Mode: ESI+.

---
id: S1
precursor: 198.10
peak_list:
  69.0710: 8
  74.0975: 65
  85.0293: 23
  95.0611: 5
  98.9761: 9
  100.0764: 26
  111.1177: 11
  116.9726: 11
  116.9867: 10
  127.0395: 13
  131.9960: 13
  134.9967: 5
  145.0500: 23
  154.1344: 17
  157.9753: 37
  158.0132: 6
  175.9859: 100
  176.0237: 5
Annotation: By mass alone: 127.0395 C6H7O3+, 95.0611 C5H7N2+, 74.0975 C4H12N+. Retention 707 s.

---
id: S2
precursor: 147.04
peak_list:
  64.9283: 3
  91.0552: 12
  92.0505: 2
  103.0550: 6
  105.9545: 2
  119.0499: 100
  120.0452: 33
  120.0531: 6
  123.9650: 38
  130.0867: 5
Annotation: Unassigned. Retention 603 s.

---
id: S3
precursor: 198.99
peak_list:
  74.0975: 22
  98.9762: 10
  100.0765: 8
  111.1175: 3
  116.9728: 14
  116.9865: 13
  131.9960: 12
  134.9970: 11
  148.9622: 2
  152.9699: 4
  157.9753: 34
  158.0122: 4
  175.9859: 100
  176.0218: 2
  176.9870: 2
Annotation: Unknown. Retention 544 s.

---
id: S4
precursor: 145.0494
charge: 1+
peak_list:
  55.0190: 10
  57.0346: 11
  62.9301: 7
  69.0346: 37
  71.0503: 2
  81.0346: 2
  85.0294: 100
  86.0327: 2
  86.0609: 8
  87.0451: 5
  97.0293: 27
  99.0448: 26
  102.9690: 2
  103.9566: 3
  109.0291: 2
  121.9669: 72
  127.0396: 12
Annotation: By mass alone: 99.0448 C5H7O2+, 97.0293 C5H5O2+, 85.0294 C4H5O2+. Retention 712 s.

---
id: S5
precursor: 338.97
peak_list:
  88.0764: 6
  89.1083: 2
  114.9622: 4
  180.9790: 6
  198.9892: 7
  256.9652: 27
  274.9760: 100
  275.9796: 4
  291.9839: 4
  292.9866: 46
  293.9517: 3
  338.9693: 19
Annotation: Reads as inorganic or metal-containing ion. Confidence 0.80. Retention 553 s.

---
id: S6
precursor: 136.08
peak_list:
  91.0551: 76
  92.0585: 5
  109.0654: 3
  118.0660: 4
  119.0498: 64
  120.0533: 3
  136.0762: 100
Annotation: No confident match or formula. Retention 590 s.

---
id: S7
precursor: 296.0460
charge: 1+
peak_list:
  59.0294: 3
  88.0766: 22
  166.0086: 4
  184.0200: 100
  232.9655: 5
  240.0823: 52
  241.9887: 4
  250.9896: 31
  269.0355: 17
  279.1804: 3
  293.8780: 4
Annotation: By mass alone: 88.0766 C4H10NO+. Retention 688 s.

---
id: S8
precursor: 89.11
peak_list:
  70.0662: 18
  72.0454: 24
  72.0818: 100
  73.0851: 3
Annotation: By mass alone: 72.0818 C4H10N+. Retention 717 s.

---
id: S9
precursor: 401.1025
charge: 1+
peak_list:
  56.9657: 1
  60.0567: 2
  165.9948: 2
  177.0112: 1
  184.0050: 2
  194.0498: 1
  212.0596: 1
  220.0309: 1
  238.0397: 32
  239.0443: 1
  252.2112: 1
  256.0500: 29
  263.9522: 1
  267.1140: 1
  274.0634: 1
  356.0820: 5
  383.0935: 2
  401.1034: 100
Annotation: Unassigned. Retention 597 s.

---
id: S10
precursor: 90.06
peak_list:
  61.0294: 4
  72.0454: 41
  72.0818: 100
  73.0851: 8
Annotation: No confident match or formula. Retention 714 s.

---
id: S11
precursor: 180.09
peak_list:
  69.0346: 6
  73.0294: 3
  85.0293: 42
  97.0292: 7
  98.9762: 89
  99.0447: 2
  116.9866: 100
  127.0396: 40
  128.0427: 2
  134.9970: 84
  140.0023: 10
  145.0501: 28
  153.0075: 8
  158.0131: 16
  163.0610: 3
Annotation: Not annotated. Retention 705 s.

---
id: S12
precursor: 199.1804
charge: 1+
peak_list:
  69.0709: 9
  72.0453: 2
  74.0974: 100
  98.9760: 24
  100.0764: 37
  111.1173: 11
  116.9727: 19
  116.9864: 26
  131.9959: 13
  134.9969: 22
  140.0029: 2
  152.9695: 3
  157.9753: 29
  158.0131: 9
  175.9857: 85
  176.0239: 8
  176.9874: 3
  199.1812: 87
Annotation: By mass alone: 111.1173 C8H15+, 100.0764 C5H10NO+, 74.0974 C4H12N+. Retention 665 s.

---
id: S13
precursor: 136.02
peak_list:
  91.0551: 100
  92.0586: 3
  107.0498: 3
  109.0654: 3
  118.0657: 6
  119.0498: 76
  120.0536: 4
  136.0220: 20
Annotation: No confident match or formula. Retention 599 s.

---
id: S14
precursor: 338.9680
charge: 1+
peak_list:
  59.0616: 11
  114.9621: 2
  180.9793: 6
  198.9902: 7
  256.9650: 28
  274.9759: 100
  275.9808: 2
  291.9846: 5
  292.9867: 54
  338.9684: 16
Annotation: Reads as inorganic or metal-containing ion. Confidence 0.80. Retention 530 s.

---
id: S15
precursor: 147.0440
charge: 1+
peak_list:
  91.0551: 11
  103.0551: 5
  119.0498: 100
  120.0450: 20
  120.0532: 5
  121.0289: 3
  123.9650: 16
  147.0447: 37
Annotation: By mass alone: 91.0551 C7H7+. Retention 593 s.

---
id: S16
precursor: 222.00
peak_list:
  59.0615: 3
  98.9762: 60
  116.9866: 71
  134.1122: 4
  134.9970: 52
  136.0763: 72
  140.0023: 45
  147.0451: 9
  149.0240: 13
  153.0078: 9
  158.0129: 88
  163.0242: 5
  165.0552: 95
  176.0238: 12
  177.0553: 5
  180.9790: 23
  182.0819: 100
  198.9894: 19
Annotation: Reads as metal adduct ion. Confidence 0.60. Retention 600 s.

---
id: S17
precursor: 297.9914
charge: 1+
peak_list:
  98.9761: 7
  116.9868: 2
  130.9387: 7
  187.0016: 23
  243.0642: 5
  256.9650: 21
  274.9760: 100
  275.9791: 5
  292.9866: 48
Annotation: Reads as inorganic or metal-containing ion. Confidence 0.80. Retention 539 s.

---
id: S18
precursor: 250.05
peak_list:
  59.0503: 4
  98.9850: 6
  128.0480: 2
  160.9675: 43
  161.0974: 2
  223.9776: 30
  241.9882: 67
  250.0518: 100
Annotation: Reads as inorganic or metal-containing ion. Confidence 0.80. Retention 592 s.

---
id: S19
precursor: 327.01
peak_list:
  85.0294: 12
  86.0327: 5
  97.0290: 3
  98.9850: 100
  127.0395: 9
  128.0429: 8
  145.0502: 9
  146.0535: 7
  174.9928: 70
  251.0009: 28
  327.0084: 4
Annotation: By mass alone: 127.0395 C6H7O3+, 85.0294 C4H5O2+. Retention 710 s.

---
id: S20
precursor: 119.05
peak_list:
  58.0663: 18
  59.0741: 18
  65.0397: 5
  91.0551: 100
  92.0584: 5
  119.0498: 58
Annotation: By mass alone: 91.0551 C7H7+. Possible markers: 91.0551 (benzyl or tropylium). Retention 594 s.

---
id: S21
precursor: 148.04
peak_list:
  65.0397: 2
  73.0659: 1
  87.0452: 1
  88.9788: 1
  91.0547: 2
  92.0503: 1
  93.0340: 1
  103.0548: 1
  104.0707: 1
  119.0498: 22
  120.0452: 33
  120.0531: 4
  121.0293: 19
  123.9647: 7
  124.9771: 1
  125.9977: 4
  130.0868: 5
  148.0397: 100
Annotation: Not annotated. Retention 604 s.

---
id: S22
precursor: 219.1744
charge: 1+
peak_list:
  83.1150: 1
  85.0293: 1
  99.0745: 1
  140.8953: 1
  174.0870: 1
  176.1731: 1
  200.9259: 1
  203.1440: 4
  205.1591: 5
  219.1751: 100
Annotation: Unassigned. Retention 689 s.

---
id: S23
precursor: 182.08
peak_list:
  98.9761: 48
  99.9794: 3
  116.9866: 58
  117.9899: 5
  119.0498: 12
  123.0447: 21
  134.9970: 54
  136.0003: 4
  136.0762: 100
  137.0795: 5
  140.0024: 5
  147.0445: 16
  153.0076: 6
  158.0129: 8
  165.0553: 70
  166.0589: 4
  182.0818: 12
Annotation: By mass alone: 136.0762 C8H10NO+, 123.0447 C7H7O2+. Possible markers: 136.0762 (tyrosine immonium). Retention 587 s.

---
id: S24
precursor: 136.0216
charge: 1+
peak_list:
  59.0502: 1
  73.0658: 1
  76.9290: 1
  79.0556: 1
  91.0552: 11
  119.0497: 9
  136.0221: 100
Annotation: No annotation. Retention 626 s.

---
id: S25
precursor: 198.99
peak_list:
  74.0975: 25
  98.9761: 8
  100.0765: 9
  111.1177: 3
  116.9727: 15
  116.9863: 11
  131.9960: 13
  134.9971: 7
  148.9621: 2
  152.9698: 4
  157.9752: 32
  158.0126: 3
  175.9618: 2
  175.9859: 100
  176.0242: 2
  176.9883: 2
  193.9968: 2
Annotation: Unassigned. Retention 522 s.

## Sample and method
MS platform: Q Exactive
Preparation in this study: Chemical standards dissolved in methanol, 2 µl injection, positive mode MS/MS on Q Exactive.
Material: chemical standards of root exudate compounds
Run type: standard
Method: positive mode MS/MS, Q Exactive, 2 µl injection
Extract: methanol
Title: Library of exudate compounds
Tags: Exudates, compounds, LCMS
